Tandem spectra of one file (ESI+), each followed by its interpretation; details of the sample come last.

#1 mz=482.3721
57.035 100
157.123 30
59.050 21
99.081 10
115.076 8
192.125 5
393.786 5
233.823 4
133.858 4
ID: Likely formula C24H48O8 ([M+NH4]+, ion C24H52NO8+). (p = 0.85). Retention 3995 s.
Peaks: 57.035: C3H5O+ | 59.050: C3H7O+ | 99.081: C6H11O+ | 115.076: C6H11O2+ | 157.123: C9H17O2+
Possible structures for C24H48O8 [M+NH4]+ (probability): C=CCOCC(C)OCC(C)OCC(C)OCC(C)OCC(C)OCC(C)OCC(C)O (in silico) (22%) | not listed (78%)

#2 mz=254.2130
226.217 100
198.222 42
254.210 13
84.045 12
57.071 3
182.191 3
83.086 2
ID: Ion formula probably C15H28NO2+. (p = 0.68). Retention 3995 s.
Peaks: 84.045: C4H6NO+ (loss of C11H22O) | 198.222: C13H28N+ (loss of C2O2) | 226.217: C14H28NO+ (loss of CO) | 254.210: precursor

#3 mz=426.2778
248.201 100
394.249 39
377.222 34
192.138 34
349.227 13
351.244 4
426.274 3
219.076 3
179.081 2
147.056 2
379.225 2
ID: Likely formula C25H35N3O3 ([M+H]+, ion C25H36N3O3+). (p = 0.89). Retention 3996 s.
Peaks: 192.138: C12H18NO+ | 248.201: C16H26NO+ (loss of C9H10N2O2) | 349.227: C23H29N2O+ (loss of C2H7NO2) | 377.222: C24H29N2O2+ (loss of CH7NO) | 394.249: C24H32N3O2+ (loss of CH4O) | 426.274: precursor

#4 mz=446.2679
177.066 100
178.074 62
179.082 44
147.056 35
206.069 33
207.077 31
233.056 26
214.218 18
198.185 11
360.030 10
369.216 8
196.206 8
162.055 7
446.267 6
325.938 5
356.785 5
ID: Ion formula probably C24H36N3O5+. (p = 0.58). Retention 3996 s.
Peaks: 147.056: C8H7N2O+ | 162.055: C9H8NO2+ | 177.066: C9H9N2O2+ | 178.074: C9H10N2O2+• | 179.082: C9H11N2O2+ | 196.206: C13H26N+ | 198.185: C12H24NO+ | 206.069: C10H10N2O3+• | 207.077: C10H11N2O3+ | 214.218: C13H28NO+ | 233.056: C11H9N2O4+ | 446.267: precursor

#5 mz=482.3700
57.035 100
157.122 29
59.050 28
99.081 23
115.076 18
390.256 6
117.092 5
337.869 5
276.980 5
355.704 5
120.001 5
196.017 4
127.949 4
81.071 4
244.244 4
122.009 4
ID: Likely formula C24H48O8 ([M+NH4]+, ion C24H52NO8+). (p = 0.86). Retention 3997 s.
Peaks: 57.035: C3H5O+ | 59.050: C3H7O+ | 81.071: C6H9+ | 99.081: C6H11O+ | 115.076: C6H11O2+ | 117.092: C6H13O2+ | 157.122: C9H17O2+
Possible structures for C24H48O8 [M+NH4]+ (probability): C=CCOCC(C)OCC(C)OCC(C)OCC(C)OCC(C)OCC(C)OCC(C)O (in silico) (22%) | not listed (78%)

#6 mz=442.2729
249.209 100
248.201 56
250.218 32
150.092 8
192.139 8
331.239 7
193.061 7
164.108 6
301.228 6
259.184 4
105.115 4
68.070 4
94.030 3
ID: Ion formula C25H36N3O4+; adduct and structure open. A better scan would help confirm this. (p = 0.92). Retention 3997 s.
Peaks: 150.092: C9H12NO+ | 164.108: C10H14NO+ | 192.139: C12H18NO+ | 193.061: C9H9N2O3+ | 248.201: C16H26NO+ (loss of C9H10N2O3) | 249.209: C16H27NO+• | 250.218: C16H28NO+ (loss of C9H8N2O3) | 301.228: C19H29N2O+ (loss of C6H7NO3) | 331.239: C20H31N2O2+ (loss of C5H5NO2)

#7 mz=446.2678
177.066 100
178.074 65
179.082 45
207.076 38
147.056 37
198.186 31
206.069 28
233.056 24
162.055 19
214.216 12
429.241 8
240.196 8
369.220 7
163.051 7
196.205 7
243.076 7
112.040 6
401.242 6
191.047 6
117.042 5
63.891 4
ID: Ion formula probably C24H36N3O5+. (p = 0.58). Retention 3998 s.
Peaks: 112.040: C5H6NO2+ | 147.056: C8H7N2O+ | 162.055: C9H8NO2+ | 163.051: C8H7N2O2+ | 177.066: C9H9N2O2+ | 178.074: C9H10N2O2+• | 179.082: C9H11N2O2+ | 196.205: C13H26N+ | 198.186: C12H24NO+ | 206.069: C10H10N2O3+• | 207.076: C10H11N2O3+ | 214.216: C13H28NO+ | 233.056: C11H9N2O4+ | 240.196: C14H26NO2+ | 369.220: C22H29N2O3+ (loss of C2H7NO2) | 429.241: C24H33N2O5+ (loss of NH3)

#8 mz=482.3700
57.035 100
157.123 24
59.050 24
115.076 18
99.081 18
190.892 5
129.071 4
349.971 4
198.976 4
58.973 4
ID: Likely formula C24H48O8 ([M+NH4]+, ion C24H52NO8+). Likely class: Organooxygen compounds. (p = 0.85). Retention 3998 s.
Peaks: 57.035: C3H5O+ | 59.050: C3H7O+ | 99.081: C6H11O+ | 115.076: C6H11O2+ | 129.071: C10H9+ | 157.123: C9H17O2+
Possible structures for C24H48O8 [M+NH4]+ (probability): C=CCOCC(C)OCC(C)OCC(C)OCC(C)OCC(C)OCC(C)OCC(C)O (in silico) (22%) | not listed (78%)

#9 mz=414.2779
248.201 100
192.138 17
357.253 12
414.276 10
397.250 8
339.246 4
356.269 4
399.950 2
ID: Likely formula C24H35N3O3 ([M+H]+, ion C24H36N3O3+). (p = 0.78). Retention 3998 s.
Peaks: 192.138: C12H18NO+ | 248.201: C16H26NO+ (loss of C8H10N2O2) | 357.253: C22H33N2O2+ (loss of C2H3NO) | 397.250: C24H33N2O3+ (loss of NH3) | 414.276: precursor

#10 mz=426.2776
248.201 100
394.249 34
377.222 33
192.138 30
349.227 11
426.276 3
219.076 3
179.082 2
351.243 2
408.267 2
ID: Likely formula C25H35N3O3 ([M+H]+, ion C25H36N3O3+). (p = 0.89). Retention 3999 s.
Peaks: 192.138: C12H18NO+ | 248.201: C16H26NO+ (loss of C9H10N2O2) | 349.227: C23H29N2O+ (loss of C2H7NO2) | 377.222: C24H29N2O2+ (loss of CH7NO) | 394.249: C24H32N3O2+ (loss of CH4O) | 426.276: precursor

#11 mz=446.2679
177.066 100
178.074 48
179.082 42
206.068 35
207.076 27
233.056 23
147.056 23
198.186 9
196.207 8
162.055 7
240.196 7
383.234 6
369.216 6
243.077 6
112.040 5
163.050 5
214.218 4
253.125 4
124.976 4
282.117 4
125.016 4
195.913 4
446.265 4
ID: Ion formula probably C24H36N3O5+. (p = 0.58). Retention 3999 s.
Peaks: 112.040: C5H6NO2+ | 147.056: C8H7N2O+ | 162.055: C9H8NO2+ | 163.050: C8H7N2O2+ | 177.066: C9H9N2O2+ | 178.074: C9H10N2O2+• | 179.082: C9H11N2O2+ | 196.207: C13H26N+ | 198.186: C12H24NO+ | 206.068: C10H10N2O3+• | 207.076: C10H11N2O3+ | 214.218: C13H28NO+ | 233.056: C11H9N2O4+ | 240.196: C14H26NO2+ | 243.077: C13H11N2O3+ | 369.216: C22H29N2O3+ (loss of C2H7NO2) | 383.234: C23H31N2O3+ (loss of CH5NO2) | 446.265: precursor

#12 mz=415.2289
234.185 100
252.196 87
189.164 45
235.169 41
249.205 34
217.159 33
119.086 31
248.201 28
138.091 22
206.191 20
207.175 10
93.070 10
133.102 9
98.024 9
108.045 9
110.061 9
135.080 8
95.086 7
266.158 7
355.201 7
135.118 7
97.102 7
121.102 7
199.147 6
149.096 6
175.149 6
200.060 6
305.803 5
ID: Ion formula probably C20H35N2O5S+. (p = 0.71). Retention 4000 s.
Peaks: 93.070: C7H9+ | 95.086: C7H11+ | 97.102: C7H13+ | 98.024: C4H4NO2+ | 108.045: C6H6NO+ | 110.061: C6H8NO+ | 119.086: C9H11+ | 121.102: C9H13+ | 133.102: C10H13+ | 135.080: C9H11O+ | 135.118: C10H15+ | 138.091: C8H12NO+ | 149.096: C10H13O+ | 175.149: C13H19+ | 189.164: C14H21+ | 200.060: C5H14NO5S+ | 206.191: C14H24N+ | 207.175: C14H23O+ | 217.159: C15H21O+ (loss of C5H14N2O4S) | 234.185: C15H24NO+ (loss of C5H11NO4S) | 235.169: C15H23O2+ (loss of C5H12N2O3S) | 248.201: C16H26NO+ (loss of C4H9NO4S) | 252.196: C15H26NO2+ (loss of C5H9NO3S) | 266.158: C15H24NOS+ (loss of C5H11NO4)

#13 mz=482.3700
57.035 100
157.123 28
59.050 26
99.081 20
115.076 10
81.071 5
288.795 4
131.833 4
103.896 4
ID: Likely formula C24H48O8 ([M+NH4]+, ion C24H52NO8+). Likely class: Organooxygen compounds. (p = 0.86). Retention 4000 s.
Peaks: 57.035: C3H5O+ | 59.050: C3H7O+ | 81.071: C6H9+ | 99.081: C6H11O+ | 115.076: C6H11O2+ | 157.123: C9H17O2+
Possible structures for C24H48O8 [M+NH4]+ (probability): C=CCOCC(C)OCC(C)OCC(C)OCC(C)OCC(C)OCC(C)OCC(C)O (in silico) (22%) | not listed (78%)

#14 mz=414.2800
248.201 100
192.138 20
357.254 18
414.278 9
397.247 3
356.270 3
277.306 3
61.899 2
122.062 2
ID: Likely formula C24H35N3O3 ([M+H]+, ion C24H36N3O3+). (p = 0.78). Retention 4000 s.
Peaks: 192.138: C12H18NO+ | 248.201: C16H26NO+ (loss of C8H10N2O2) | 357.254: C22H33N2O2+ (loss of C2H3NO) | 414.278: precursor

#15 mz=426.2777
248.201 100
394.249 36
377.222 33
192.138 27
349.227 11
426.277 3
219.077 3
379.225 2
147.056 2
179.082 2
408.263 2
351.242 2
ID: Likely formula C25H35N3O3 ([M+H]+, ion C25H36N3O3+). (p = 0.89). Retention 4001 s.
Peaks: 192.138: C12H18NO+ | 248.201: C16H26NO+ (loss of C9H10N2O2) | 349.227: C23H29N2O+ (loss of C2H7NO2) | 377.222: C24H29N2O2+ (loss of CH7NO) | 394.249: C24H32N3O2+ (loss of CH4O) | 426.277: precursor

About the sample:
Source: Streptomyces coelicolor
MS platform: Diones UltiMate 3000
Preparation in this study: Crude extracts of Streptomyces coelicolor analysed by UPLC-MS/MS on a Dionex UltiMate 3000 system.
Project: Streptomyces data August 2019
